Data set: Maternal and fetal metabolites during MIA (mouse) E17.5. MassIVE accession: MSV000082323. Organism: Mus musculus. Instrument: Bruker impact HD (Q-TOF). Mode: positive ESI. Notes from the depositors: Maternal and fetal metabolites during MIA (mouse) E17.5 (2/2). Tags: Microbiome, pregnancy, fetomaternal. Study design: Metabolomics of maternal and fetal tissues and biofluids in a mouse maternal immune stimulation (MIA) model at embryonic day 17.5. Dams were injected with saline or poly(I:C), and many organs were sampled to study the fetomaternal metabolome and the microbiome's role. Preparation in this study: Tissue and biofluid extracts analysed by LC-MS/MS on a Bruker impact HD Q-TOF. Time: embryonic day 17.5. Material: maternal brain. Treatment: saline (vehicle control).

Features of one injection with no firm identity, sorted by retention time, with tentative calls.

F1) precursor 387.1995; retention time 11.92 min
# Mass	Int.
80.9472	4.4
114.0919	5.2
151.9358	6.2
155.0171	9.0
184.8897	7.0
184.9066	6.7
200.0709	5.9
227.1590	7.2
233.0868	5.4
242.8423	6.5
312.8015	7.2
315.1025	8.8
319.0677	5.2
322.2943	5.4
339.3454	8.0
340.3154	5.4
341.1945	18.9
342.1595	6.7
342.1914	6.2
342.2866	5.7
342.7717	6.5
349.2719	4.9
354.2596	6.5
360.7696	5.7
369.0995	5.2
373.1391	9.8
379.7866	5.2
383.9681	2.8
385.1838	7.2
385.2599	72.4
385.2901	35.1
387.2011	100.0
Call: Precursor loses CH2O2 to 341.1945. Small ions: 114.0919 C6H12NO+.

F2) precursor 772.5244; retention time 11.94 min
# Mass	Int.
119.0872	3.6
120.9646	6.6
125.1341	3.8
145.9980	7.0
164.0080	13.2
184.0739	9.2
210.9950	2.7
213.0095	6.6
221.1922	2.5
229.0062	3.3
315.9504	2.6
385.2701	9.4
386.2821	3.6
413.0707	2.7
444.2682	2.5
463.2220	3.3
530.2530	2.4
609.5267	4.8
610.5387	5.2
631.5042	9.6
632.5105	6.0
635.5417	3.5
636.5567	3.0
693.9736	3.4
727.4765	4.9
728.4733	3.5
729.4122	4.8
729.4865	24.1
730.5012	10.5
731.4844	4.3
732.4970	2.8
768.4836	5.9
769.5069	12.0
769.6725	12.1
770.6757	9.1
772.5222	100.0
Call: Ion formula probably C43H76NNaO7P+. This ion alone may not settle the call.

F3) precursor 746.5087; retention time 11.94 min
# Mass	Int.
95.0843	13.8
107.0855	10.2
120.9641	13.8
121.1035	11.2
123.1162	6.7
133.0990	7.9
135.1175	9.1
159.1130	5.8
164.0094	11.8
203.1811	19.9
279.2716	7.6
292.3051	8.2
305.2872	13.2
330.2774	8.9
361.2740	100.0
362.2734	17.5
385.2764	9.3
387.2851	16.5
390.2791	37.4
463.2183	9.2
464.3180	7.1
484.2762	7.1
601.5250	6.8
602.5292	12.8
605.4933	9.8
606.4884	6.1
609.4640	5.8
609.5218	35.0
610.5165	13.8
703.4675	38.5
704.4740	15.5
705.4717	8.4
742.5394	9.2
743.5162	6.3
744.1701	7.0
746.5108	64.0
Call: Tentatively the lipid PE O-36:5 (C41H74NO7P, [M+Na]+). This ion alone may not settle the call.
Fragment ions: m/z 107.0855 C8H11+; m/z 123.1162 C9H15+; m/z 135.1175 C10H15+; m/z 164.0094 C2H8NNaO4P+; m/z 330.2774 C20H37NNaO+; m/z 361.2740 C23H37O3+; m/z 609.5218 C39H70NaO3+ loss of C2H4NO4P; m/z 610.5165 C38H69NNaO3+ loss of C3H5O4P; m/z 703.4675 C39H69NaO7P+ loss of C2H5N; m/z 704.4740 C39H70NaO7P+•; m/z 746.5108 C41H74NNaO7P+ precursor

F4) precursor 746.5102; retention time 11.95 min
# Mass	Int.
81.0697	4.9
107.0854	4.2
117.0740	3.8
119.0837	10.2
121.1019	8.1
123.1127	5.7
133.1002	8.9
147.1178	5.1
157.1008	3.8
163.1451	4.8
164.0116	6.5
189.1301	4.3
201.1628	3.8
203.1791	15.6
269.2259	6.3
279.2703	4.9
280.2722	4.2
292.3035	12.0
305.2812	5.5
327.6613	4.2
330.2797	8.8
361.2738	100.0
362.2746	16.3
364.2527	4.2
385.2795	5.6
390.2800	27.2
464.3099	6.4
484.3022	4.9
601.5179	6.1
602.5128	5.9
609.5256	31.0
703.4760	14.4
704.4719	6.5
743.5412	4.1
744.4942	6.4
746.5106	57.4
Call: Likely formula C43H72NO7P ([M+H]+, ion C43H73NO7P+). Likely class: Glycerophospholipids. This scan alone may not settle the call.
Fragment ions: m/z 81.0697 C6H9+; m/z 107.0854 C8H11+; m/z 121.1019 C9H13+; m/z 147.1178 C11H15+; m/z 164.0116 C4H7NO4P+; m/z 203.1791 C15H23+; m/z 269.2259 C20H29+; m/z 330.2797 C22H36NO+; m/z 361.2738 C23H37O3+; m/z 390.2800 C27H36NO+; m/z 601.5179 C39H69O4+ loss of C4H4NO3P; m/z 609.5256 C41H69O3+ loss of C2H4NO4P; m/z 746.5106 C43H73NO7P+ precursor

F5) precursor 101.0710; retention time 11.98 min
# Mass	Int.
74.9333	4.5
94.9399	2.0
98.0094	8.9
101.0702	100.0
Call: Likely formula C4H8N2O ([M+H]+, ion C4H9N2O+).

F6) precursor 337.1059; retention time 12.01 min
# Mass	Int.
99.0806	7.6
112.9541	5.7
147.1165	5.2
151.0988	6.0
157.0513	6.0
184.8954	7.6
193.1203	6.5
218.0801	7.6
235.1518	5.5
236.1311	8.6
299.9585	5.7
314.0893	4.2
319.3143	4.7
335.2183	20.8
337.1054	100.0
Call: Small ions: 147.1165 C11H15+, 99.0806 C6H11O+.

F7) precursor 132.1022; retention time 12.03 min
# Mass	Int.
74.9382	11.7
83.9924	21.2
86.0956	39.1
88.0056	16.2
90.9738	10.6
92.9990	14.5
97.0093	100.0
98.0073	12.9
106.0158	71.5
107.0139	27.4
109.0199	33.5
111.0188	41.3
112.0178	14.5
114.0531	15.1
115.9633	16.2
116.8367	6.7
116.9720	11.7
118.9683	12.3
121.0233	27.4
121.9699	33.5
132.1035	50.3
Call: Ion formula C6H14NO2+; adduct and structure open. This scan alone may not settle the call. Some main peaks are unassigned, so the spectrum may be mixed.

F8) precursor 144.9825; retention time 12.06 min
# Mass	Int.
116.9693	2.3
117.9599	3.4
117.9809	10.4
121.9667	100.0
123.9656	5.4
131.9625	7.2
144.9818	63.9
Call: Likely inorganic or metal-containing ion.

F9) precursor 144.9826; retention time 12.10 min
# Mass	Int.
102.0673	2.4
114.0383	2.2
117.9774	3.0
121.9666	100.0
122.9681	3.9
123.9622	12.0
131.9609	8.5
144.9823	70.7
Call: Likely inorganic or metal-containing ion.

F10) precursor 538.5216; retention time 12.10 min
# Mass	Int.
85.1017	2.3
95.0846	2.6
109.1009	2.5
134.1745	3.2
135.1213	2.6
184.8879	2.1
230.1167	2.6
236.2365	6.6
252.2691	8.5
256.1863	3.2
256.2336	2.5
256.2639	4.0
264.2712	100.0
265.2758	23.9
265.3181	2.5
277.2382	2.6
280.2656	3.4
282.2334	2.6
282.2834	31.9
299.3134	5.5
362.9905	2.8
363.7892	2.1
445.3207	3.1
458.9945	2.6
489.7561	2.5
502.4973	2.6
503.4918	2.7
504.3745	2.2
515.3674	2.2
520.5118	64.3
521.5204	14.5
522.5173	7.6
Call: Ion formula C34H68NO3+; adduct and structure open. This scan alone may not settle the call. Some main peaks are unassigned, so the spectrum may be mixed.

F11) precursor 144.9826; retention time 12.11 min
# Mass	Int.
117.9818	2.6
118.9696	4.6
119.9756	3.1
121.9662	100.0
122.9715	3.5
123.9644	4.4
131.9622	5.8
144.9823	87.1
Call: Likely inorganic or metal-containing ion.

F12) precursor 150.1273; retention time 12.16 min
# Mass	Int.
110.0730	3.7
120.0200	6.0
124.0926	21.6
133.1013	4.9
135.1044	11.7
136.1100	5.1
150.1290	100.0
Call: Ion formula probably C10H16N+. This scan alone may not settle the call.

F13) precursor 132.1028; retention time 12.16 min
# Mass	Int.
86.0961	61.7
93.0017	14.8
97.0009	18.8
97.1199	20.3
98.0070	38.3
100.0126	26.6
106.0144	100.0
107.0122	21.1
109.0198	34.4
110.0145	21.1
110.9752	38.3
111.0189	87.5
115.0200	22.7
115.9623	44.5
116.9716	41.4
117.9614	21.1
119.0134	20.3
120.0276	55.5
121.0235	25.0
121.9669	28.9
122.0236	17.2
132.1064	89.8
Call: Precursor loses CH2O2 to 86.0961. Small ions: 86.0961 C5H12N+.

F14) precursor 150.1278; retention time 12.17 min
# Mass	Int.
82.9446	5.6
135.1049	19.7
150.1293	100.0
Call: Ion formula probably C10H16N+. This scan alone may not settle the call.
Fragment ions: m/z 135.1049 C9H13N+•; m/z 150.1293 C10H16N+ precursor

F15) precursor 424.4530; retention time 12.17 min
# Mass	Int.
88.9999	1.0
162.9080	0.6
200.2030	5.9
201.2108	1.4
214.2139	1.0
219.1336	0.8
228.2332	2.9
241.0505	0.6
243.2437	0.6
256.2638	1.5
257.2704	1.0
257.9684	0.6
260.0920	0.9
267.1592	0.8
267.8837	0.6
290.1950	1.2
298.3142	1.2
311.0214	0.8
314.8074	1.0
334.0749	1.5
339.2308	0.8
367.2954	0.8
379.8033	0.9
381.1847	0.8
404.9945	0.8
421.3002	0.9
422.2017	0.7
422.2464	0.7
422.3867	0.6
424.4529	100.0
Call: Ion formula probably C28H58NO+. This scan alone may not settle the call.

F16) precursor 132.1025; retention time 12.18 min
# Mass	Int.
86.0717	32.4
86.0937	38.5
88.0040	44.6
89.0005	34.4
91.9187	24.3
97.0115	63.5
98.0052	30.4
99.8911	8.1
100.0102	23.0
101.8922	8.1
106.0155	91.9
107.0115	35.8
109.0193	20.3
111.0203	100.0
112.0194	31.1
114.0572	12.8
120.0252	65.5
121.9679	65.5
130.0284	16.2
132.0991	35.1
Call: Ion formula C6H14NO2+; adduct and structure open. Some main peaks are unassigned, so the spectrum may be mixed.
